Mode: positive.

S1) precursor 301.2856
strong (>30%): 240.2322 [C15H30NO+ (loss of C2H7NO)]
medium (5-30%): 241.2356 172.0761 202.0842 284.1670 184.0763
weak (<5%): 183.1764 188.0700 200.0718 196.0751 95.0863 98.9755 174.0548 210.0955
Result: [M+H]+ of C17H36N2O2; a weak lead is lauramidopropyl dimethylamine oxide, CCCCCCCCCCCC(=O)NCCC[N+](C)(C)[O-] or something close to it. (p = 0.59). Observed at 4.9 min.
Structure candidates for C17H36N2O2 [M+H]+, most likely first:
lauramidopropyl dimethylamine oxide, CCCCCCCCCCCC(=O)NCCC[N+](C)(C)[O-] (59%)
none of these (41%)

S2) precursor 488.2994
strong (>30%): 488.2972 [C26H43NNaO6+ (precursor)]
medium (5-30%): 470.2852 [C26H41NNaO5+ (loss of H2O)] 413.2667 [C24H38NaO4+ (loss of C2H5NO2)]
weak (<5%): 412.2835 471.2911 414.2768 304.1872 [C16H27NNaO3+ (loss of C10H16O3)] 396.2707 [C20H39NNaO5+ (loss of C6H4O)] 78.0501 456.2534 107.0883 199.1497 418.8667 337.2585 [C17H37O6+ (loss of C9H6NNa)]
Result: [M+Na]+ of C26H43NO6; a weak lead is glycocholic acid, CC(CCC(=O)NCC(=O)O)C1CCC2C3C(O)CC4CC(O)CCC4(C)C3CC(O)C12C or something close to it. (p = 0.59). Observed at 4.7 min.

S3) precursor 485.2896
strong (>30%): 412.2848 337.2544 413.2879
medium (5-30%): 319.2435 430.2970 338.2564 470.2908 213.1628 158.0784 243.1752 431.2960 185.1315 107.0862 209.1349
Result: Small ions: 107.0862 C8H11+. Observed at 4.7 min.

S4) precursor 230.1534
strong (>30%): 230.1530 [C15H20NO+ (precursor)] 159.0676 [C10H9NO+•]
medium (5-30%): 160.0725 172.0756 [C11H10NO+ (loss of C4H10)]
weak (<5%): 130.0658 [C9H8N+ (loss of C6H12O)] 175.0611 173.0832 186.0875 146.9469 181.0994 158.0677 131.9643 105.0322 212.1074
Result: Ion C15H20NO+, likely [M+H]+ of C15H19NO; structure open. This scan alone may not settle the call. (p = 0.90). Observed at 4.8 min.
Structure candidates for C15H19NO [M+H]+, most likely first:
2-hexyl-1H-quinolin-4-one, CCCCCCc1cc(=O)c2ccccc2[nH]1 (in silico) (12%)
none of these (88%)

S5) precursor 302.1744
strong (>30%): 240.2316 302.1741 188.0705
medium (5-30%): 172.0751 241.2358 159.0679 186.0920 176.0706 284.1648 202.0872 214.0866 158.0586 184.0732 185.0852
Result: The ion is C18H24NO3+. This scan alone may not settle the call. Observed at 4.9 min.

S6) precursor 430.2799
strong (>30%): 258.1693 430.2813 [C23H36N5O3+ (precursor)]
medium (5-30%): 184.1337 [C10H18NO2+] 259.1723 240.1607 [C13H22NO3+ (loss of C10H14N4)] 155.1072 [C9H15O2+] 154.1222 [C9H16NO+] 168.1389 [C10H18NO+] 172.1326 [C9H18NO2+] 210.1507 186.1481 [C10H20NO2+] 109.1019 [C8H13+] 222.1491 [C13H20NO2+]
weak (<5%): 86.0621
Result: Ion formula probably C23H36N5O3+. This scan alone may not settle the call. (p = 0.72). Observed at 4.8 min.

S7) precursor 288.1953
strong (>30%): 270.1852 [C18H24NO+ (loss of H2O)] 159.0679 [C10H9NO+•]
medium (5-30%): 288.1961 [C18H26NO2+ (precursor)] 271.1892 172.0767 [C11H10NO+ (loss of C7H16O)] 175.0152 184.0741 173.0816
weak (<5%): 160.0748 185.0819 186.0896 242.2477 158.0632 199.1002
Result: Ion formula probably C18H26NO2+. This scan alone may not settle the call. (p = 0.87). Observed at 5.0 min.

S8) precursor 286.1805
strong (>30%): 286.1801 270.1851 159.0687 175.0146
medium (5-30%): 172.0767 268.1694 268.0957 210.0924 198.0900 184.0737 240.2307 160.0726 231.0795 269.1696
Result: Ion formula probably C18H24NO2+. This scan alone may not settle the call. Observed at 5.0 min.

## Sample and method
Source: Pseudomonas aeruginosa
MS platform: impact
Sample: time: 72 h; medium: Romling artificial sputum medium; strain: PAO1; porcine gastric mucin % w/v: 0.5; setting: static 24-well plate, 37 C
Project: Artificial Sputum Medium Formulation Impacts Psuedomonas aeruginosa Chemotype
